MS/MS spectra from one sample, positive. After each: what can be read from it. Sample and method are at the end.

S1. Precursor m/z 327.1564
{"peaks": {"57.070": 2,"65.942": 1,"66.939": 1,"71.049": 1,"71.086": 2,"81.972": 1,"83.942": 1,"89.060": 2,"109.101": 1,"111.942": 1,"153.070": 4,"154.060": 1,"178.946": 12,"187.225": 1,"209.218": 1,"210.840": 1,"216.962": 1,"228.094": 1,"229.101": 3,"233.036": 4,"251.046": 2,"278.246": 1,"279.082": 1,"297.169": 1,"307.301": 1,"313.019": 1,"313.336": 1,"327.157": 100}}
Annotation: Best ion formula, uncertain: C18H24NaO4+. This scan alone may not settle the call. RT 23.2 min.

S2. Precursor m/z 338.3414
{"peaks": {"55.055": [18, "C4H7+"],"57.070": [63, "C4H9+"],"67.054": [20, "C5H7+"],"69.070": [65, "C5H9+"],"71.086": [48, "C5H11+"],"81.070": [51, "C6H9+"],"83.086": [100, "C6H11+"],"85.101": [31, "C6H13+"],"86.060": [16, "C4H8NO+"],"93.070": [13, "C7H9+"],"95.086": [54, "C7H11+"],"97.065": [18, "C6H9O+"],"97.101": [93, "C7H13+"],"100.076": [32, "C5H10NO+"],"107.086": [17, "C8H11+"],"109.101": [44, "C8H13+"],"111.081": [25, "C7H11O+"],"111.117": [62, "C8H15+"],"114.092": [39, "C6H12NO+"],"121.101": [37, "C9H13+"],"123.117": [27, "C9H15+"],"125.096": [20, "C8H13O+"],"125.133": [22, "C9H17+"],"128.107": [28, "C7H14NO+"],"135.117": [48, "C10H15+"],"137.133": [13, "C10H17+"],"139.112": [20, "C9H15O+ (C13H29N lost)"],"142.123": [15, "C8H16NO+ (C14H28 lost)"],"149.133": [35, "C11H17+ (C11H27NO lost)"],"153.128": [13, "C10H17O+ (C12H27N lost)"],"163.148": [23, "C12H19+ (C10H25NO lost)"],"177.164": [15, "C13H21+ (C9H23NO lost)"],"256.263": [22, "C16H34NO+ (C6H10 lost)"],"303.305": [44, "C22H39+ (H2O + NH3 lost)"],"321.315": [36, "C22H41O+ (NH3 lost)"],"338.342": [80, "precursor"]}}
Annotation: Likely formula C22H43NO ([M+H]+, ion C22H44NO+). Likely class: Fatty Acyls. RT 23.2 min.

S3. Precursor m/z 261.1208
{"peaks": {"69.070": [16, "C5H9+ (C7H7F3N2O lost)"],"80.050": [26, "C5H6N+ (C7H10F3NO lost)"],"114.016": [3, "C2H3F3NO+ (C10H13N lost)"],"126.016": [2, "C3H3F3NO+ (C9H13N lost)"],"182.079": [5, "C7H11F3NO+ (C5H5N lost)"],"192.081": 1,"261.120": [100, "precursor"]}}
Annotation: Likely formula C12H16F3N2O ([M]+, ion C12H16F3N2O+). RT 23.1 min.
Possible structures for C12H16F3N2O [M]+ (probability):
  0.21 O=C(NCCCCC[n+]1ccccc1)C(F)(F)F (in silico)
  0.79 something else

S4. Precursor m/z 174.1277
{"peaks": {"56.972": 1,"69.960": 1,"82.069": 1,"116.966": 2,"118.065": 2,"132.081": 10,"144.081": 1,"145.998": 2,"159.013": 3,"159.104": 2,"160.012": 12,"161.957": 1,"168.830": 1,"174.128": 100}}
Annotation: Best ion formula, uncertain: C12H16N+. This spectrum alone may not be enough to confirm it. RT 23.2 min.

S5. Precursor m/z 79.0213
{"peaks": {"61.011": [22, "C2H5S+ (H2O lost)"],"62.019": 5,"62.990": 2,"63.998": 64,"79.021": [100, "precursor"]}}
Annotation: Best structure, with high confidence: Dimethyl sulfoxide, C[S+](C)[O-] (C2H6OS, [M+H]+). RT 23.2 min.
Possible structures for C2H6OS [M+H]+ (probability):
  0.90 Dimethyl sulfoxide, C[S+](C)[O-]
  0.10 something else

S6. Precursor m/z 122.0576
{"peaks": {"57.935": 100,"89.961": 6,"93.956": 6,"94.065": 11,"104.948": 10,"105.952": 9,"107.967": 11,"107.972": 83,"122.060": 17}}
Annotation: Reads as inorganic or metal-containing ion. This scan alone may not settle the call. RT 23.2 min.

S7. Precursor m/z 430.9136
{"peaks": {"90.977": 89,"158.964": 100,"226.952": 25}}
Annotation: Likely salt cluster ion: C6H6O12Na7+. RT 23.2 min.

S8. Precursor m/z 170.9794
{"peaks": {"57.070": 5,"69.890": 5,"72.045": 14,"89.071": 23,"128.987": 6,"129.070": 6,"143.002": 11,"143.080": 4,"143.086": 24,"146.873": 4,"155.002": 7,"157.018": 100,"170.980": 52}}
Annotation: Unknown. RT 23.2 min.

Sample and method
Mass spectrometer: Q Exactive HF
Study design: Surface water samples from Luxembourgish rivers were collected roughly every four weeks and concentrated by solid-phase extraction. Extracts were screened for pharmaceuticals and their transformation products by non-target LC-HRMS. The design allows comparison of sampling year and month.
Material: river surface water
Setting: river, Luxembourg monitoring
Method: LC-HRMS Q Exactive HF, positive mode
Extract: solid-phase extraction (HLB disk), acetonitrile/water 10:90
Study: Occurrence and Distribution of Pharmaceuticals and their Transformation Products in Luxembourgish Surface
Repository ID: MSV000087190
